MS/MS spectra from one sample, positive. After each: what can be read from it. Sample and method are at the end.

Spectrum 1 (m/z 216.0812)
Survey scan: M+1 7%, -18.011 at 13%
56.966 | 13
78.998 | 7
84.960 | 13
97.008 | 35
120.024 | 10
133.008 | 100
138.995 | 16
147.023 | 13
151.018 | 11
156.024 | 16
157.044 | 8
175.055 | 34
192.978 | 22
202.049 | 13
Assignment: Reads as calcium adduct ion (CaC10H14N3+). (p = 0.57). Elutes at 217 s. Collision energy 55.

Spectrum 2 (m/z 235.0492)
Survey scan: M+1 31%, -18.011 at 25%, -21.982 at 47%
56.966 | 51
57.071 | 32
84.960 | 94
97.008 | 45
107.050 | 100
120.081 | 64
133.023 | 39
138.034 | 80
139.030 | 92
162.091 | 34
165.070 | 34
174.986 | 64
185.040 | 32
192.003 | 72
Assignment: Formula: undetermined. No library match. Elutes at 218 s. Collision energy 55.

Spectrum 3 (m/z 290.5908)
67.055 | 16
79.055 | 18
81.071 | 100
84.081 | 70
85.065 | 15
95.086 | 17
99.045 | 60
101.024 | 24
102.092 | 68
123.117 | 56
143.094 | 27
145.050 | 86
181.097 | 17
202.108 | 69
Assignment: By mass alone: 85.065 C5H9O+, 84.081 C5H10N+, 81.071 C6H9+, 79.055 C6H7+, 67.055 C5H7+. Formula: undetermined. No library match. The spectrum may be mixed. Elutes at 224 s. Collision energy 55.

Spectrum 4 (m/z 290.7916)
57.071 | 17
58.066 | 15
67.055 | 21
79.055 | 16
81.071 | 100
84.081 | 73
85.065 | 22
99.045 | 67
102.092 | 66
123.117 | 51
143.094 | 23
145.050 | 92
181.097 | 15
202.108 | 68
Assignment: By mass alone: 85.065 C5H9O+, 84.081 C5H10N+, 81.071 C6H9+, 79.055 C6H7+, 67.055 C5H7+. Formula: undetermined. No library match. The spectrum may be mixed. Elutes at 224 s. Collision energy 55.

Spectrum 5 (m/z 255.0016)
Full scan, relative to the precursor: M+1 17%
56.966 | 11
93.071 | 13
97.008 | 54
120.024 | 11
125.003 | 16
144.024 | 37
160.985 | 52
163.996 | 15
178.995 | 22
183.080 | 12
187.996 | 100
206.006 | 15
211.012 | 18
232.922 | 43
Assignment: Mass differences fit CO2 to 211.012. Formula: undetermined. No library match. Elutes at 225 s. Collision energy 55.

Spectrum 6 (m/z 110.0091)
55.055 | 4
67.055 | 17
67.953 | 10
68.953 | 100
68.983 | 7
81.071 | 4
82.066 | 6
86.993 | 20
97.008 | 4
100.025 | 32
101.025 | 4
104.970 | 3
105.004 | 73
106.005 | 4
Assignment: Formula: undetermined. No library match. The spectrum may be mixed. Elutes at 227 s. Collision energy 55.

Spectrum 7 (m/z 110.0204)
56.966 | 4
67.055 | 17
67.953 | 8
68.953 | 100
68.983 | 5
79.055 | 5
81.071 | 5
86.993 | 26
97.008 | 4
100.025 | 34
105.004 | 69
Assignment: Formula: undetermined. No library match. The spectrum may be mixed. Elutes at 228 s. Collision energy 55.

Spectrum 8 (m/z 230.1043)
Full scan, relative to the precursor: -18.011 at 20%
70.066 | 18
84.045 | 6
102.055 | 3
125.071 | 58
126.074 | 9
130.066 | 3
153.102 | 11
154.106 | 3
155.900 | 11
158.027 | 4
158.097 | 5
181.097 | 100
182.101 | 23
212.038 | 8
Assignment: Tentatively cyclo(methionylpropyl), CSCCC1NC(=O)C2CCCN2C1=O or a related isomer (C10H16N2O2S, [M+H]+). The selected precursor is its M+1 isotope peak. (p = 0.55). Elutes at 228 s. Collision energy 55.

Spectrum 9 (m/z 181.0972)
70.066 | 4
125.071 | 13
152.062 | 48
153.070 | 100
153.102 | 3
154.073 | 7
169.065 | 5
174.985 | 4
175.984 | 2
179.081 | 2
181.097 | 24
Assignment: The ion is C9H13N2O2+. Possibly formed in the source. Some main peaks are unassigned, so the spectrum may be mixed. The spectrum may be mixed. Elutes at 231 s. Collision energy 55.

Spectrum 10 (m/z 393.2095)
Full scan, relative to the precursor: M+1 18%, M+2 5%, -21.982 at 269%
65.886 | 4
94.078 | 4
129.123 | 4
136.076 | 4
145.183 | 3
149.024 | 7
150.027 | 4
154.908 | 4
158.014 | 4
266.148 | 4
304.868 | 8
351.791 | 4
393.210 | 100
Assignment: The ion is C16H34NaO9+. Another ion of the same compound would help confirm this. Elutes at 237 s. Collision energy 55.

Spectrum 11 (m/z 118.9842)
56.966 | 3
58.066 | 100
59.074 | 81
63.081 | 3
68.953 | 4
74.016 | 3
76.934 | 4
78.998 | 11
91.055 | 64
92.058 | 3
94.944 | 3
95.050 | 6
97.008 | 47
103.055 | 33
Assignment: Formula: undetermined. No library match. Elutes at 239 s. Collision energy 55.

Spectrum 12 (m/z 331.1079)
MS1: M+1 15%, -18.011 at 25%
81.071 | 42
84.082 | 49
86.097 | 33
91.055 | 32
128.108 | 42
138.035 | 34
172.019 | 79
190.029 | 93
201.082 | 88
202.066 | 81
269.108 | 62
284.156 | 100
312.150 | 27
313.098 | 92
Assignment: Mass differences fit H2O to 313.098, C5H7NO3 to 202.066. By mass alone: 128.108 C7H14NO+, 91.055 C7H7+, 86.097 C5H12N+, 84.082 C5H10N+, 81.071 C6H9+. Formula: undetermined. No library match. Elutes at 240 s. Collision energy 55.

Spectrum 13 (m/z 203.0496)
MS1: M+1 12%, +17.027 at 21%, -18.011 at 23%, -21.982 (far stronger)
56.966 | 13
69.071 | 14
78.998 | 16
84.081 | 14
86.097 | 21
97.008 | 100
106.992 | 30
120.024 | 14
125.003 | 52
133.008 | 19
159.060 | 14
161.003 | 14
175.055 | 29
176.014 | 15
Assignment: Mass differences fit CO to 175.055, C3H6 to 161.003, CO2 to 159.060, C6H6 to 125.003. By mass alone: 84.081 C5H10N+, 69.071 C5H9+. Formula: undetermined. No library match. Elutes at 251 s. Collision energy 55.

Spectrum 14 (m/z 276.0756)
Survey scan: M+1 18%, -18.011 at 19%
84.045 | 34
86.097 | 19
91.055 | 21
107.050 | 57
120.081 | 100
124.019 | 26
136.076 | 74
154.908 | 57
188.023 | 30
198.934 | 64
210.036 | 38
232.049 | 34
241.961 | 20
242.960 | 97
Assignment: By mass alone: 136.076 C8H10NO+, 120.081 C8H10N+, 107.050 C7H7O+, 91.055 C7H7+, 86.097 C5H12N+, 84.045 C4H6NO+. Formula: undetermined. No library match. Elutes at 252 s. Collision energy 55.

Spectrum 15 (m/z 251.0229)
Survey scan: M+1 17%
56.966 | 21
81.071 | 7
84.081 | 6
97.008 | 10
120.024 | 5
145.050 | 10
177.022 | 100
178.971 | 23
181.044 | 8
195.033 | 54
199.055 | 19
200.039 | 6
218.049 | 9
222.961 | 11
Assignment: Mass differences fit C2H2O3 to 177.022. By mass alone: 81.071 C6H9+. Formula: undetermined. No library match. Elutes at 253 s. Collision energy 55.

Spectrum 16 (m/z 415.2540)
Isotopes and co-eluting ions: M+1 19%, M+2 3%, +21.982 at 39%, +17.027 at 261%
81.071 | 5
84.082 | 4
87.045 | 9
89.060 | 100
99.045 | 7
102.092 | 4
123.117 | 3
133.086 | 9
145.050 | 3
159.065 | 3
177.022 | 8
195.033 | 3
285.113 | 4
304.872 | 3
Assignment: Tentatively Nonaethylene glycol, OCCOCCOCCOCCOCCOCCOCCOCCOCCO or a related isomer (C18H38O10, [M+H]+). (p = 0.68). Elutes at 253 s. Collision energy 55.
Chance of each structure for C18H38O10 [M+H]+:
Nonaethylene glycol, OCCOCCOCCOCCOCCOCCOCCOCCOCCO: 45%
other: 55%
Peak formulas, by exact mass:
m/z 81.071 C6H9+
m/z 87.045 C4H7O2+
m/z 89.060 C4H9O2+
m/z 99.045 C5H7O2+
m/z 133.086 C6H13O3+

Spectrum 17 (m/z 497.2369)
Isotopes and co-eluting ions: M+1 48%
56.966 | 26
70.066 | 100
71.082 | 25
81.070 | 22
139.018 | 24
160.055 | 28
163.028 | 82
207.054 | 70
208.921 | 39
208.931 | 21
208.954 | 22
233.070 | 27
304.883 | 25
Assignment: By mass alone: 81.070 C6H9+, 70.066 C4H8N+. Formula: undetermined. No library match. Elutes at 261 s. Collision energy 55.

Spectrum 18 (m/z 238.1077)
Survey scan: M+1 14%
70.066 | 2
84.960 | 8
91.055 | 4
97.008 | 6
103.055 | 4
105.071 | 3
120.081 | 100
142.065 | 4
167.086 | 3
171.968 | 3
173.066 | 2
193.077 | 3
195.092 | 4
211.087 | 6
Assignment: Best ion formula, uncertain: C12H16NO4+. This spectrum alone may not be enough to confirm it. (p = 0.83). Elutes at 266 s. Collision energy 55.
Peak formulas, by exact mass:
m/z 91.055 C7H7+ (loss of C5H9NO4)
m/z 120.081 C8H10N+ (loss of C4H6O4)

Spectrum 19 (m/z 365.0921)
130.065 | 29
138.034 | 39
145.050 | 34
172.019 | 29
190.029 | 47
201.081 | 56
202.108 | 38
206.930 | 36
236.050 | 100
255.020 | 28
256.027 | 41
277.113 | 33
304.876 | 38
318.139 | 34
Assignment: Mass differences fit C5H7NO3 to 236.050. By mass alone: 130.065 C9H8N+. Formula: undetermined. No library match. Elutes at 268 s. Collision energy 55.

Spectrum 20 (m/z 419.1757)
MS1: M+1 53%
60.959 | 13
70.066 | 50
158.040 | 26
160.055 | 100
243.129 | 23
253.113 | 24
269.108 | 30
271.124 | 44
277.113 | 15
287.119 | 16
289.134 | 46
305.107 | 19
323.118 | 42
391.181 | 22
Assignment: By mass alone: 70.066 C4H8N+. Formula: undetermined. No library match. Elutes at 268 s. Collision energy 55.

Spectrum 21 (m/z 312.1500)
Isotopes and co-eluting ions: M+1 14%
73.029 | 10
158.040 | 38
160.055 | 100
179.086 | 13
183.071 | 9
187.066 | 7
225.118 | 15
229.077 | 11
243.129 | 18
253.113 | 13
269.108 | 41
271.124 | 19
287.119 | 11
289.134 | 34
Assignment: By mass alone: 73.029 C3H5O2+. Formula: undetermined. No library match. Elutes at 269 s. Collision energy 55.

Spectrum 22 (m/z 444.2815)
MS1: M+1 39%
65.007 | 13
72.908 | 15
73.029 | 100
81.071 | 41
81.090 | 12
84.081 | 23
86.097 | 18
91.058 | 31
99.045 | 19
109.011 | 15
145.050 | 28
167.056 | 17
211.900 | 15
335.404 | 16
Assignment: By mass alone: 99.045 C5H7O2+, 86.097 C5H12N+, 84.081 C5H10N+, 81.071 C6H9+, 73.029 C3H5O2+. Formula: undetermined. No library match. Elutes at 273 s. Collision energy 55.

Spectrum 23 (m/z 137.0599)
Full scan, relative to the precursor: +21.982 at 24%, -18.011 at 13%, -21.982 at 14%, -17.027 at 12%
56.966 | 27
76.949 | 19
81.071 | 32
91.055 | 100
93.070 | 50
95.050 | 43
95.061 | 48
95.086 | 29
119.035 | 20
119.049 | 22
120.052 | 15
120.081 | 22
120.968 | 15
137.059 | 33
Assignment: Mass differences fit H2O to 119.049, C2H2O to 95.050, CO2 to 93.070, CH2O2 to 91.055. By mass alone: 119.049 C8H7O+, 95.061 C5H7N2+, 95.050 C6H7O+, 93.070 C7H9+, 91.055 C7H7+, 81.071 C6H9+. Formula: undetermined. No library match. Elutes at 275 s. Collision energy 55.

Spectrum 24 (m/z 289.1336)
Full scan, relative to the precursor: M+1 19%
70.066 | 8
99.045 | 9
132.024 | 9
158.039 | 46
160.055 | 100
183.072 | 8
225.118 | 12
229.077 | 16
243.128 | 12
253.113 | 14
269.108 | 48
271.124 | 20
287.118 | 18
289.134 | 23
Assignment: Mass differences fit H2O to 271.124, 2 H2O to 253.113, CH2O2 to 243.128, CH2O2 + H2O to 225.118. By mass alone: 99.045 C5H7O2+. Formula: undetermined. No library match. Elutes at 276 s. Collision energy 55.

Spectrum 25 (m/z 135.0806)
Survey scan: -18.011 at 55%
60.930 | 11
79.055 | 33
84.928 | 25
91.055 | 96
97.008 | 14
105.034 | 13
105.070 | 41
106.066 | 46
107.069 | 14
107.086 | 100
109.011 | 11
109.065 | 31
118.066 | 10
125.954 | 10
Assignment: Likely formula C9H10O ([M+H]+, ion C9H11O+). A better scan would help confirm this. (p = 0.82). Elutes at 277 s. Collision energy 55.
Chance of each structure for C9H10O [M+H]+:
3,4-Dimethylbenzaldehyde, Cc1ccc(C=O)cc1C: 13%
2,4-Dimethylbenzaldehyde, Cc1ccc(C=O)c(C)c1: 7%
3,5-Dimethylbenzaldehyde, Cc1cc(C)cc(C=O)c1: 4%
other: 76%
Peak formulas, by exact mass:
m/z 79.055 C6H7+ (loss of C3H4O)
m/z 91.055 C7H7+ (loss of C2H4O)
m/z 105.034 C7H5O+ (loss of C2H6)
m/z 105.070 C8H9+ (loss of CH2O)
m/z 107.086 C8H11+ (loss of CO)
m/z 109.065 C7H9O+ (loss of C2H2)

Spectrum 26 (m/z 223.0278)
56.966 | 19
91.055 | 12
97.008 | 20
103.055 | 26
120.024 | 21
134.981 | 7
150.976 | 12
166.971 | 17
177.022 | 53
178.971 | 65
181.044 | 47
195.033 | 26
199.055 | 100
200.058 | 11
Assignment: Mass differences fit CH2O2 to 177.022. By mass alone: 103.055 C8H7+, 91.055 C7H7+. Formula: undetermined. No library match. The spectrum may be mixed. Elutes at 285 s. Collision energy 55.

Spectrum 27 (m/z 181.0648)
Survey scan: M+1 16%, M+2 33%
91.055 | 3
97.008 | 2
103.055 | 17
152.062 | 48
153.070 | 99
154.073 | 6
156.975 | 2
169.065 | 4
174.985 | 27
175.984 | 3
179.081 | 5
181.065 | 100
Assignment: Likely formula C13H8O ([M+H]+, ion C13H9O+). (p = 0.82). Elutes at 287 s. Collision energy 55.
Chance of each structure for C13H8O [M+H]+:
Fluorenone, O=C1c2ccccc2-c2ccccc21: 43%
Phenalen-1-one, O=C1C=Cc2cccc3cccc1c23: 6%
other: 51%
Peak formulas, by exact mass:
m/z 152.062 C12H8+•
m/z 153.070 C12H9+ (loss of CO)
m/z 181.065 C13H9O+ (precursor)

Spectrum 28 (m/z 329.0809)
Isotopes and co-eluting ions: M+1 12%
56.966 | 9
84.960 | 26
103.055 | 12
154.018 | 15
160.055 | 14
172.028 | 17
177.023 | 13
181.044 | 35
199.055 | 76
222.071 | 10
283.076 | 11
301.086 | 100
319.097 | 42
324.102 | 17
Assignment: Mass differences fit CO to 301.086, CH2O2 to 283.076. By mass alone: 103.055 C8H7+. Formula: undetermined. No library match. Elutes at 291 s. Collision energy 55.

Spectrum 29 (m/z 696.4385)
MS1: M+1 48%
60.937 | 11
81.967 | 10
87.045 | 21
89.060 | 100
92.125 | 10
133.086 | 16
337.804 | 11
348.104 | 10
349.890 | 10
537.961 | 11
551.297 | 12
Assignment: [M+NH4]+ of C30H62O16, probably HO-PEG15-OH, OCCOCCOCCOCCOCCOCCOCCOCCOCCOCCOCCOCCOCCOCCOCCO. A better scan would help confirm this. (p = 0.72). Elutes at 293 s. Collision energy 55.
Chance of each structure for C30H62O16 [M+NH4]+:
HO-PEG15-OH, OCCOCCOCCOCCOCCOCCOCCOCCOCCOCCOCCOCCOCCOCCOCCO: 72%
other: 28%
Peak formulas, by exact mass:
m/z 87.045 C4H7O2+
m/z 89.060 C4H9O2+ from *CCOCCO
m/z 133.086 C6H13O3+ from *CCOCCOCCO

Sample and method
Source: Bacteroides fragilis
Mass spectrometer: Thermo Q-Exactive HF
Material: microbial cells
Strain: ATCC 25285
Time: 24 h
Treatment: 13C-labelled inulin tracer
Method: Fmoc-derivatization-LC-HRMS
Sample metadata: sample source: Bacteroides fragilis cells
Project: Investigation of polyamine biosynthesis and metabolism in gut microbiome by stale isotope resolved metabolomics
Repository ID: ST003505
